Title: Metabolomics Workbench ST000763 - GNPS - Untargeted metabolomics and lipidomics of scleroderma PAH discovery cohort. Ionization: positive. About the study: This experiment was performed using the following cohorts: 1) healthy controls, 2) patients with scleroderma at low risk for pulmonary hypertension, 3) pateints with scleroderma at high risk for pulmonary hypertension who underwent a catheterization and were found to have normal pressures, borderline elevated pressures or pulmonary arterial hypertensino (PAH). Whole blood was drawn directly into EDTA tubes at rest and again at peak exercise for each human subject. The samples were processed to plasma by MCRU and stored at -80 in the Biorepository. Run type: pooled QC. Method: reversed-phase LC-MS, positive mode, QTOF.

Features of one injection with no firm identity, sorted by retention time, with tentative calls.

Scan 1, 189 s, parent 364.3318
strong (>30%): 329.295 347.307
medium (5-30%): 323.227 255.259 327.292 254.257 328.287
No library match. Tentative formulas, best first: C22H42N3O+, score 0.93. The first would be C22H41N3O as [M+H]+. Under C22H42N3O+: fragment formulas: 347.307 C22H39N2O+, 329.295 C22H37N2+. Precursor loses NH3 to 347.307, H2O + NH3 to 329.295.

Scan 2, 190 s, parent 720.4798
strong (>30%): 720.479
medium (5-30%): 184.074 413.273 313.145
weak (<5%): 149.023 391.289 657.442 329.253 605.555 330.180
Likely the lipid PS 31:1 (C37H70NO10P, [M+H]+).
Annotated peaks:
149.023: C8H5O3+
184.074: C5H15NO4P+
313.145: C19H21O4+
391.289: C27H37NO+•
720.479: C37H71NO10P+ (precursor)

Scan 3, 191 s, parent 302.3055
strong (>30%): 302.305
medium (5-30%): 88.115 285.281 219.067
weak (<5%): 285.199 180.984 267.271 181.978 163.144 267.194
Tentative composition C18H40NO2+.

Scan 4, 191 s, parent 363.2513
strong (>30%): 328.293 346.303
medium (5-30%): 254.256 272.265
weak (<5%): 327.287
Tentative composition C22H35O4+. Much of the strong signal is not assigned to this ion.

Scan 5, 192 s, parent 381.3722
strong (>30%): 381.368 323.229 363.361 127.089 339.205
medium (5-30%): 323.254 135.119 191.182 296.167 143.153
Tentative composition C25H49O2+. A better scan would help confirm this.

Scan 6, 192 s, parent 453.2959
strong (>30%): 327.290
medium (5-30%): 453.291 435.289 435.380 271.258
C22H46O7P+; most likely C22H45O7P as [M+H]+. No structure assigned.
Structure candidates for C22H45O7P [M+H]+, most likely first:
0.15 CCCCCCCCCCCCCCCCC(=O)OCC(O)COP(=O)(OC)OC (in silico)
0.85 not listed
Annotated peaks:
327.290: C20H39O3+ (C2H7O4P lost)
435.289: C22H44O6P+ (H2O lost)

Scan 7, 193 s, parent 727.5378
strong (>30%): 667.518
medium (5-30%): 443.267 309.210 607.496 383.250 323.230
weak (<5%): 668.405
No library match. Tentative formulas, best first: C40H76N2O7P+, score 0.17. Precursor loses C2H4O2 to 667.518.

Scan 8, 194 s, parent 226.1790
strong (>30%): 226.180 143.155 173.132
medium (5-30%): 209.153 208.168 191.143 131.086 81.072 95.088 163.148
Ion formula C13H24NO2+; adduct and structure open. A better scan would help confirm this.

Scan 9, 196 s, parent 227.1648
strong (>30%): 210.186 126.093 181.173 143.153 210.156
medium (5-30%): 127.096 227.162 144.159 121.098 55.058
Tentative composition C13H23O3+. This spectrum alone may not be enough to confirm it. Much of the strong signal is not assigned to this ion.

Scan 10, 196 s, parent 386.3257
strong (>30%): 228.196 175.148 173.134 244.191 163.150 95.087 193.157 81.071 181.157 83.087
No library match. Formula: undetermined.

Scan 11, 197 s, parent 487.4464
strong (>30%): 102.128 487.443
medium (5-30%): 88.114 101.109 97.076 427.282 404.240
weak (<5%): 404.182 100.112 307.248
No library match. Tentative formulas, best first: C28H59N2O4+, score 0.12. Small ions: 102.128 C6H16N+, 97.076 C5H9N2+.

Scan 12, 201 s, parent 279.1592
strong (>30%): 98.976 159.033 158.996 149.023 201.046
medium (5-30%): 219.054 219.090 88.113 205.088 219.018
Tentative composition C16H23O4+. Possibly formed in the source. Much of the strong signal is not assigned to this ion.

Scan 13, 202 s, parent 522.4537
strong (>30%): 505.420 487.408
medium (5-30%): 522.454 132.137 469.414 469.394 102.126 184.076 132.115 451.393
Tentative composition C32H60NO4+. A better scan would help confirm this.

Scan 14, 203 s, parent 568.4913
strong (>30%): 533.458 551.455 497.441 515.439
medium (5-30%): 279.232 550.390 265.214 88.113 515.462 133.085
Ion formula C34H66NO5+; adduct and structure open. A better scan would help confirm this.
Annotated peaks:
279.232: C18H31O2+
533.458: C34H61O4+ (H2O + NH3 lost)

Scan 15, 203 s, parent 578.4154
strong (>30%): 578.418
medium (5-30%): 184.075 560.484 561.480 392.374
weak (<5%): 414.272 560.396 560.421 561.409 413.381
C30H61NO7P+; most likely C30H60NO7P as [M+H]+. No structure assigned.

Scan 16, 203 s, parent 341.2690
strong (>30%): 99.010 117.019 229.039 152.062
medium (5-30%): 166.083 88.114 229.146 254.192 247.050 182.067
Ion formula C20H37O4+; adduct and structure open. A better scan would help confirm this.

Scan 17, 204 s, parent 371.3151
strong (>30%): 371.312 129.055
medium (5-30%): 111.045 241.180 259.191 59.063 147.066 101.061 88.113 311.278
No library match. Formula: undetermined. Small ions: 111.045 C6H7O2+, 101.061 C5H9O2+.

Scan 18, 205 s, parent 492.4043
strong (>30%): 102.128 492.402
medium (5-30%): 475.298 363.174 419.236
Tentative composition C28H55NNaO4+. This ion alone may not settle the call.
Annotated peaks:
102.128: C6H16N+
492.402: C28H55NNaO4+ (precursor)

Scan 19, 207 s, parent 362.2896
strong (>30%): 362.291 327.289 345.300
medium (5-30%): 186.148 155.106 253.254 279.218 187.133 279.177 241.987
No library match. Formula: undetermined.

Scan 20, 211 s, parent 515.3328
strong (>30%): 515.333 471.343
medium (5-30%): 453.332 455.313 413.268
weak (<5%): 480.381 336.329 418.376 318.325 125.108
Tentative composition C29H48NaO6+.
Annotated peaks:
453.332: C28H46NaO3+ (CH2O3 lost)
455.313: C27H44NaO4+ (C2H4O2 lost)
471.343: C28H48NaO4+ (CO2 lost)
515.333: C29H48NaO6+ (precursor)

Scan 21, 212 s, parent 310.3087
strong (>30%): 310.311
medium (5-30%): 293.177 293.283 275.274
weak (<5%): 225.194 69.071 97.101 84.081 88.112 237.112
Ion formula C20H40NO+; adduct and structure open.

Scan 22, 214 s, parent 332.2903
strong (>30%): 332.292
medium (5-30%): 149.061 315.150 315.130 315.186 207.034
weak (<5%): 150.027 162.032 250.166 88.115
Tentative composition C20H39NNaO+. This ion alone may not settle the call.

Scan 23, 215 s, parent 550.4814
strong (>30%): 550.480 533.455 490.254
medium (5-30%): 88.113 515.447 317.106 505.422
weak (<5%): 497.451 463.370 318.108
C34H64NO4+; most likely C34H60O4 as [M+NH4]+. No structure assigned. Class: Fatty Acyls. A better scan would help confirm this.
Annotated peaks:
515.447: C34H59O3+ (H2O + NH3 lost)
533.455: C34H61O4+ (NH3 lost)
550.480: C34H64NO4+ (precursor)

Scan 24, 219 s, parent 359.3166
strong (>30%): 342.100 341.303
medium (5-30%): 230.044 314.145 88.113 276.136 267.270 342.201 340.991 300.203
Ion formula C21H43O4+; adduct and structure open. A better scan would help confirm this.

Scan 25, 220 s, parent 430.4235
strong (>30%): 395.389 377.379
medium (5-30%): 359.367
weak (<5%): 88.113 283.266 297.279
C26H56NO3+; most likely C26H52O3 as [M+NH4]+. No structure assigned.
Structure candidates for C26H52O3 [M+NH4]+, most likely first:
0.05 16-hydroxyhexacosanoic acid, CCCCCCCCCCC(O)CCCCCCCCCCCCCCC(=O)O
0.04 17-hydroxyhexacosanoic acid, CCCCCCCCCC(O)CCCCCCCCCCCCCCCC(=O)O
0.04 15-hydroxyhexacosanoic acid, CCCCCCCCCCCC(O)CCCCCCCCCCCCCC(=O)O
0.04 14-hydroxyhexacosanoic acid, CCCCCCCCCCCCC(O)CCCCCCCCCCCCC(=O)O
0.04 20-hydroxyhexacosanoic acid, CCCCCCC(O)CCCCCCCCCCCCCCCCCCC(=O)O
0.79 not listed
Annotated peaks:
359.367: C26H47+ (H9NO3 lost)
377.379: C26H49O+ (2 H2O + NH3 lost)
395.389: C26H51O2+ (H2O + NH3 lost)

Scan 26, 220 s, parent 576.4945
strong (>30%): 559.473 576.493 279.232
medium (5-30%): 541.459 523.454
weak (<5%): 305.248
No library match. Tentative formulas, best first: C36H66NO4+, score 0.30. Precursor loses H2O + NH3 to 541.459.

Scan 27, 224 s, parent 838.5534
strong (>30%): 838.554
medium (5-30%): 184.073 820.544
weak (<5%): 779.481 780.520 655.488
C46H81NO10P+; most likely C46H80NO10P as [M+H]+. No structure assigned. Class: Glycerophospholipids.
Annotated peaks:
184.073: C5H15NO4P+
780.520: C43H75NO9P+ (C3H6O lost)
838.554: C46H81NO10P+ (precursor)

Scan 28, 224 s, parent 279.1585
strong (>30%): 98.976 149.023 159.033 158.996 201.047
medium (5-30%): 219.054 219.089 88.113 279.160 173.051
Probably not a sample metabolite as such: calcium adduct ion, CaC10H27N2O4+.

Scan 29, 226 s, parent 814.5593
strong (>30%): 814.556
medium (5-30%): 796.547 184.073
C44H81NO10P+; most likely C44H80NO10P as [M+H]+. No structure assigned. Class: Glycerophospholipids.
Annotated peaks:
184.073: C5H15NO4P+
796.547: C44H79NO9P+ (H2O lost)
814.556: C44H81NO10P+ (precursor)

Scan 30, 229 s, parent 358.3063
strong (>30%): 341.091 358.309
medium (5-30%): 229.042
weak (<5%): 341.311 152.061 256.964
Ion formula C22H41NNaO+; adduct and structure open. This ion alone may not settle the call.

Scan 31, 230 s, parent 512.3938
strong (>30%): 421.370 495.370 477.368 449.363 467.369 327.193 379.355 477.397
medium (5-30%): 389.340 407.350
Tentative composition C29H54NO6+. A better scan would help confirm this.

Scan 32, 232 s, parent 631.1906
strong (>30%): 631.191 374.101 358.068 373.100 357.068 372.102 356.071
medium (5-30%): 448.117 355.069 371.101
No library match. Formula: undetermined.

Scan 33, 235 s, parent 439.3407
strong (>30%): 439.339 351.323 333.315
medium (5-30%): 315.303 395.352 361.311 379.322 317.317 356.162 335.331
C26H47O5+; most likely C26H46O5 as [M+H]+. No structure assigned.
Structure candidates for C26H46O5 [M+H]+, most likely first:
0.46 CCCCCCCCCCCCCCCCCC=C1CC(CO)(COC(C)=O)OC1=O
0.54 not listed
Annotated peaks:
315.303: C23H39+ (C3H8O5 lost)
333.315: C23H41O+ (C3H6O4 lost)
335.331: C23H43O+ (C3H4O4 lost)
361.311: C24H41O2+ (C2H6O3 lost)
379.322: C24H43O3+ (C2H4O2 lost)
395.352: C25H47O3+ (CO2 lost)
439.339: C26H47O5+ (precursor)

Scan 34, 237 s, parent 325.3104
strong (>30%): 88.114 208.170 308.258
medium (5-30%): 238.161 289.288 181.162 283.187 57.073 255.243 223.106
Tentative composition C21H41O2+.
